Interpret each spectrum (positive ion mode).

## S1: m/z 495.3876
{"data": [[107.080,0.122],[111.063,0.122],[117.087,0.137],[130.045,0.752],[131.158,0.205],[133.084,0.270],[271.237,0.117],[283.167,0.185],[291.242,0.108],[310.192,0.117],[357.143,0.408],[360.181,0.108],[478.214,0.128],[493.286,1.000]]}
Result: The ion is C26H55O8+. Another ion of the same compound would help confirm this. Much of the strong signal is not assigned to this ion. It comes off at 27.2 min.

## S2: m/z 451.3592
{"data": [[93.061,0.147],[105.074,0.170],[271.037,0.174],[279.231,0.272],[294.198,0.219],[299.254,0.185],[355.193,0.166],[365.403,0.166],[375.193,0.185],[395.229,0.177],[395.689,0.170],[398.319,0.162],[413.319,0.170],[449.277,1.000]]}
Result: Tentative composition C24H51O7+. Another ion of the same compound would help confirm this. Much of the strong signal is not assigned to this ion. It comes off at 27.3 min.

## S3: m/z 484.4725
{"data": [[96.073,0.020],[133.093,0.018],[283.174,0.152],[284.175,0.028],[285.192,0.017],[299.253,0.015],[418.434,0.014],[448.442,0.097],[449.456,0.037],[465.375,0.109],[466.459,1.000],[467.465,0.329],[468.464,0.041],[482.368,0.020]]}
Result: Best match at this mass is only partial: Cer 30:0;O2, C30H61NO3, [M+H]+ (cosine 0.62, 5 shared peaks). Ranked ion formulas (unconfirmed): C30H62NO3+ 0.88. The first would be C30H61NO3 as [M+H]+. Neutral losses: H2O to 466.459. It comes off at 27.4 min.

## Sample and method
Source: Bacillus tequilensis
Instrument: micrOTOF-Q II
Preparation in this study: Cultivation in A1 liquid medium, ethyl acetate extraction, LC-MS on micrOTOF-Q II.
This injection: extract: ethyl acetate; medium: A1 liquid medium; strain: BRB-191; method: micrOTOF-Q II; material: bacterial culture extract
Dataset: Marine Bacteria from Sao / Brazil
Repository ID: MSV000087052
